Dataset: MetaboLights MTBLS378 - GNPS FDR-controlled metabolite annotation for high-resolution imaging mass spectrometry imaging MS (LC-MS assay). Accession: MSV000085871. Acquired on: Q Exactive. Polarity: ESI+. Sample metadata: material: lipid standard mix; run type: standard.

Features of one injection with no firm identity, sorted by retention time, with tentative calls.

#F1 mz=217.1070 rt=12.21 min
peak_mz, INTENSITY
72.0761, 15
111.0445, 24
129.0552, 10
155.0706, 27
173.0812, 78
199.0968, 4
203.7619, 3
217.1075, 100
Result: Tentatively Lactone G (AA-DEG), O=C1CCCCC(=O)OCCOCCO1 or a related isomer (C10H16O5, [M+H]+). Estimated probability 0.63.
Fragment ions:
  217.1075 precursor
  199.0968 C10H15O4+
  173.0812 C8H13O4+
  155.0706 C8H11O3+
  129.0552 C6H9O3+
  111.0445 C6H7O2+
Possible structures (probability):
  Lactone G (AA-DEG), O=C1CCCCC(=O)OCCOCCO1 as [M+H]+ (0.32)
  bis(2-hydroxyethyl) hexanedioate, O=C(CCCCC(=O)OCCO)OCCO as [M+H-H2O]+ (0.07)
  6-[2-(2-hydroxyethoxy)ethoxy]-6-oxohexanoic acid, O=C(O)CCCCC(=O)OCCOCCO as [M+H-H2O]+ (0.06)
  something else (0.55)

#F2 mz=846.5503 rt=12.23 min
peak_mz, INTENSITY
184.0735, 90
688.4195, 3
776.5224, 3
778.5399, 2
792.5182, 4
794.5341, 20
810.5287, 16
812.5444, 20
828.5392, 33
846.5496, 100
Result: Losses from the precursor: H2O to 828.5392, 2 H2O to 810.5287. No confident formula. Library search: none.

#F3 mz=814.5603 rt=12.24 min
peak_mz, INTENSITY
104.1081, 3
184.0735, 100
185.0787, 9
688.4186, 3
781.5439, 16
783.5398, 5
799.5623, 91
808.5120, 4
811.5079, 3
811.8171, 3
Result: Tentative composition C44H81NO10P+.

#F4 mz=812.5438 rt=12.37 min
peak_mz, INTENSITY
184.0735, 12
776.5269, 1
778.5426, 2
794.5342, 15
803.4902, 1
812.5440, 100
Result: Tentative composition C44H79NO10P+. A better scan would help confirm this. Estimated probability 0.85.
Fragment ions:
  812.5440 precursor
  794.5342 C44H77NO9P+

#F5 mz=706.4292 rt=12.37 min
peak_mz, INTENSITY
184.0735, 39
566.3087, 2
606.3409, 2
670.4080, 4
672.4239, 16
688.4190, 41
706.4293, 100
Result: Tentative composition C35H65NO11P+.
Fragment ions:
  706.4293 precursor
  688.4190 C35H63NO10P+
  670.4080 C35H61NO9P+
  606.3409 C29H53NO10P+

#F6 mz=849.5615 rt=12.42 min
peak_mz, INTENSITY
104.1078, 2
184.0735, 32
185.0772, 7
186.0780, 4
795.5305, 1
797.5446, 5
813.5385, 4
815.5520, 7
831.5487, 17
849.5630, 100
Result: Losses from the precursor: H2O to 831.5487, 2 H2O to 813.5385. Fragments with one fitting formula: 104.1078 C5H14NO+. No confident formula. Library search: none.

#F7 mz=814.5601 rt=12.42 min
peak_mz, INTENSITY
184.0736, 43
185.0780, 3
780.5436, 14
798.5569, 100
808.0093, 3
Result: Tentative composition C44H81NO10P+. A better scan would help confirm this.

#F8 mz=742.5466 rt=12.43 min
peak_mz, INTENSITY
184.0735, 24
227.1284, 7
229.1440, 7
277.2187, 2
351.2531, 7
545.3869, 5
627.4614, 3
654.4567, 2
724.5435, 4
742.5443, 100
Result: No confident formula. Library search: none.

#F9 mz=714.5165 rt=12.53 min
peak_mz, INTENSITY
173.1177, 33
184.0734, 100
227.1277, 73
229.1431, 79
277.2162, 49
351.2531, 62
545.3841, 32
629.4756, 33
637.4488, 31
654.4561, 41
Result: Fragments with one fitting formula: 173.1177 C9H17O3+. No confident formula. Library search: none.

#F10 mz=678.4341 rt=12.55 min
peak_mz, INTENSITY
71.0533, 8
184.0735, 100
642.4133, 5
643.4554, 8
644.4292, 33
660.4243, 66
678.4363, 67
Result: Ranked ion formulas (unconfirmed): C34H65NO10P+ 0.56; C36H60N3O9+ 0.15. The first would be C34H64NO10P as [M+H]+. Assuming C34H65NO10P+: fragments: 660.4243 C34H63NO9P+, 642.4133 C34H61NO8P+. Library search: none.

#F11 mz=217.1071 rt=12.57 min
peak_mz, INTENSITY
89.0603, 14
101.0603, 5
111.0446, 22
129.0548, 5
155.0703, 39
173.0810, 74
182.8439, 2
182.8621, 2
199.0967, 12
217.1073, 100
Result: Tentative composition C10H17O5+. A better scan would help confirm this. Estimated probability 0.77.
Fragment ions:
  217.1073 precursor
  199.0967 C10H15O4+
  173.0810 C8H13O4+
  155.0703 C8H11O3+
  129.0548 C6H9O3+
  111.0446 C6H7O2+
  101.0603 C5H9O2+
  89.0603 C4H9O2+
Possible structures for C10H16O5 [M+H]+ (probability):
  Lactone G (AA-DEG), O=C1CCCCC(=O)OCCOCCO1 (0.45)
  something else (0.55)

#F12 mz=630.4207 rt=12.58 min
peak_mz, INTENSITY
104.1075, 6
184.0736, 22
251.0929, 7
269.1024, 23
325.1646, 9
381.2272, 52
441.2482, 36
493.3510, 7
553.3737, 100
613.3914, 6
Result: Fragments with one fitting formula: 104.1075 C5H14NO+. No confident formula. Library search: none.

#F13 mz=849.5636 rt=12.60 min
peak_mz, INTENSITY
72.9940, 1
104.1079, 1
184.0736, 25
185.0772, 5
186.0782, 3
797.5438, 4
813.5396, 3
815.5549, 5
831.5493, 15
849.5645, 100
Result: Losses from the precursor: H2O to 831.5493, 2 H2O to 813.5396. No confident formula. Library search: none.

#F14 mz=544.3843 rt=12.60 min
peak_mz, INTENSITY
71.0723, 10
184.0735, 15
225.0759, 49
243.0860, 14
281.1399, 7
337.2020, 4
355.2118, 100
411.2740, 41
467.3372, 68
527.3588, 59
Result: No confident formula. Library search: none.

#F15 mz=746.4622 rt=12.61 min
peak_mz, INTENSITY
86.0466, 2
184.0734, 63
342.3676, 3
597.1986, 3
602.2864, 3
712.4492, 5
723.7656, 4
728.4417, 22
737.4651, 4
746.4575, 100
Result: A weak lead: PC 30:4;O3, C38H68NO11P, [M+H]+. A better scan would help confirm this. Estimated probability 0.52.

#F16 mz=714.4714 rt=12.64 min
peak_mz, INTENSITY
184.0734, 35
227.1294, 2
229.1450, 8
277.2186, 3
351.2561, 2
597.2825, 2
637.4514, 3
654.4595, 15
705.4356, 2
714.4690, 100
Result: Tentative composition C38H69NO9P+. A better scan would help confirm this. Estimated probability 0.87.

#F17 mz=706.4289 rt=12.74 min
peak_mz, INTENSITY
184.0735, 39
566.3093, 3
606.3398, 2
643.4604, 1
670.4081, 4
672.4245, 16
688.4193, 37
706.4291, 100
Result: Tentative composition C35H65NO11P+.
Fragment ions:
  706.4291 precursor
  688.4193 C35H63NO10P+
  670.4081 C35H61NO9P+
  606.3398 C29H53NO10P+
  566.3093 C26H49NO10P+

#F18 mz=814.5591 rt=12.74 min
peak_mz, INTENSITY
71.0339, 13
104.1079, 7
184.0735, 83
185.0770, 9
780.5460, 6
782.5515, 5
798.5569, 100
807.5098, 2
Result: Tentative composition C44H81NO10P+. A better scan would help confirm this.

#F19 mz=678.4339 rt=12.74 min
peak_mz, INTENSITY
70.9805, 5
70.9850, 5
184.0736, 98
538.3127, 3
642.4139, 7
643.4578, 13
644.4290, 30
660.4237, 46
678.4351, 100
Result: Ranked ion formulas (unconfirmed): C36H60N3O9+ 0.16. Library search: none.

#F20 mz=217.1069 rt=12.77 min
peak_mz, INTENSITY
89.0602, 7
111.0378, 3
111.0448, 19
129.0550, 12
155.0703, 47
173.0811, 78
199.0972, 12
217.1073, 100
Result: Tentatively Lactone G (AA-DEG), O=C1CCCCC(=O)OCCOCCO1 or a related isomer (C10H16O5, [M+H]+). Estimated probability 0.64.
Fragment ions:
  217.1073 precursor
  199.0972 C10H15O4+
  173.0811 C8H13O4+
  155.0703 C8H11O3+
  129.0550 C6H9O3+
  111.0448 C6H7O2+
  89.0602 C4H9O2+
Possible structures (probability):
  Lactone G (AA-DEG), O=C1CCCCC(=O)OCCOCCO1 as [M+H]+ (0.32)
  bis(2-hydroxyethyl) hexanedioate, O=C(CCCCC(=O)OCCO)OCCO as [M+H-H2O]+ (0.07)
  6-[2-(2-hydroxyethoxy)ethoxy]-6-oxohexanoic acid, O=C(O)CCCCC(=O)OCCOCCO as [M+H-H2O]+ (0.06)
  something else (0.55)

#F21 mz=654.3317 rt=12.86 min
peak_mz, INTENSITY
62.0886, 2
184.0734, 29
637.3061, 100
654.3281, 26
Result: Tentative composition C33H54NO8P2+. A better scan would help confirm this. Estimated probability 0.65.
Fragment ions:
  654.3281 precursor
  637.3061 C33H51O8P2+

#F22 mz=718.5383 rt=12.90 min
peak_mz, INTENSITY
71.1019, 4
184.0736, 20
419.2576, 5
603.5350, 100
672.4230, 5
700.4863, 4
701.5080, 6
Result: Tentative composition C39H77NO8P+. This ion alone may not settle the call. Estimated probability 0.63.
Fragment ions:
  419.2576 C21H40O6P+

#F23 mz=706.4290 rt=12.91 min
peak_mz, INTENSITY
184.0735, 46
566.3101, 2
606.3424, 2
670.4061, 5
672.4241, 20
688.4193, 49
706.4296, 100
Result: Tentative composition C35H65NO11P+.
Fragment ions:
  706.4296 precursor
  688.4193 C35H63NO10P+
  670.4061 C35H61NO9P+
  566.3101 C26H49NO10P+

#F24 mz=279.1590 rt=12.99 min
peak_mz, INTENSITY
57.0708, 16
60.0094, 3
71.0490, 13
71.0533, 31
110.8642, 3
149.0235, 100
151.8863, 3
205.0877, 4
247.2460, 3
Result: Tentatively Dibutyl phthalate, CCCCOC(=O)c1ccccc1C(=O)OCCCC or a related isomer (C16H22O4, [M+H]+). A better scan would help confirm this. Estimated probability 0.58.
Fragment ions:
  149.0235 C8H5O3+
  71.0490 C4H7O+
  57.0708 C4H9+
Possible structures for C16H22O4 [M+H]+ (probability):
  Dibutyl phthalate, CCCCOC(=O)c1ccccc1C(=O)OCCCC (0.58)
  Diisobutyl phthalate, CC(C)COC(=O)c1ccccc1C(=O)OCC(C)C (0.05)
  something else (0.37)

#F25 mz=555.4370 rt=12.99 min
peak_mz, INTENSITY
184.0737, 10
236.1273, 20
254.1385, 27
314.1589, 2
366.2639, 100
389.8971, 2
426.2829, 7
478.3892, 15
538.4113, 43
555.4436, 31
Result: Ranked ion formulas (unconfirmed): C31H59N2O6+ 0.58. The first would be C31H55NO6 as [M+NH4]+. Assuming C31H59N2O6+: main product ions: 538.4113 C31H56NO6+, 478.3892 C29H52NO4+, 366.2639 C21H36NO4+, 254.1385 C13H20NO4+, 236.1273 C13H18NO3+. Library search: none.

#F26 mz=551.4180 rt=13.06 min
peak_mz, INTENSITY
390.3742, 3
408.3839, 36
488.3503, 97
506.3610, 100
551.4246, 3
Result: Tentative composition C28H60N2O6P+. A better scan would help confirm this. Estimated probability 0.68.
Fragment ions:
  551.4246 precursor
  506.3610 C26H53NO6P+
  488.3503 C26H51NO5P+
  408.3839 C26H50NO2+

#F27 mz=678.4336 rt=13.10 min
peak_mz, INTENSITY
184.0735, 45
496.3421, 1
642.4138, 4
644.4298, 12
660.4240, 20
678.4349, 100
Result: Ranked ion formulas (unconfirmed): C32H66NNaO10P+ 0.29; C36H60N3O9+ 0.09. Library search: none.

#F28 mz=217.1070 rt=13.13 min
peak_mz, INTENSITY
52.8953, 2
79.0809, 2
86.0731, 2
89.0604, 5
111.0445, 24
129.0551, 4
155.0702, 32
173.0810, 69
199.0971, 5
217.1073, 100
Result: Tentatively Lactone G (AA-DEG), O=C1CCCCC(=O)OCCOCCO1 or a related isomer (C10H16O5, [M+H]+). Estimated probability 0.64.
Fragment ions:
  217.1073 precursor
  199.0971 C10H15O4+
  173.0810 C8H13O4+
  155.0702 C8H11O3+
  129.0551 C6H9O3+
  111.0445 C6H7O2+
  89.0604 C4H9O2+
Possible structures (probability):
  Lactone G (AA-DEG), O=C1CCCCC(=O)OCCOCCO1 as [M+H]+ (0.32)
  bis(2-hydroxyethyl) hexanedioate, O=C(CCCCC(=O)OCCO)OCCO as [M+H-H2O]+ (0.07)
  6-[2-(2-hydroxyethoxy)ethoxy]-6-oxohexanoic acid, O=C(O)CCCCC(=O)OCCOCCO as [M+H-H2O]+ (0.06)
  something else (0.55)

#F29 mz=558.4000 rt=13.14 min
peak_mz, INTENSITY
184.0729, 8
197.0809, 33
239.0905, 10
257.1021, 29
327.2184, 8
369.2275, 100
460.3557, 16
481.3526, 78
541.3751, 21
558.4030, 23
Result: Likely formula C30H52O8 ([M+NH4]+, ion C30H56NO8+). A better scan would help confirm this. Estimated probability 0.73.
Fragment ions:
  558.4030 precursor
  541.3751 C30H53O8+
  481.3526 C28H49O6+
  460.3557 C29H48O4+•
  369.2275 C20H33O6+
  327.2184 C18H31O5+
  257.1021 C12H17O6+
  197.0809 C10H13O4+

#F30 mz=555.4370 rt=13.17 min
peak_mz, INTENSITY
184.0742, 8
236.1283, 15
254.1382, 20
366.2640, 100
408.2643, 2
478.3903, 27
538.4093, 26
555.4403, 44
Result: Losses from the precursor: NH3 to 538.4093. Ranked ion formulas (unconfirmed): C31H59N2O6+ 0.50. The first would be C31H55NO6 as [M+NH4]+. Assuming C31H59N2O6+: main product ions: 538.4093 C31H56NO6+, 478.3903 C29H52NO4+, 366.2640 C21H36NO4+, 254.1382 C13H20NO4+, 236.1283 C13H18NO3+. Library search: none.
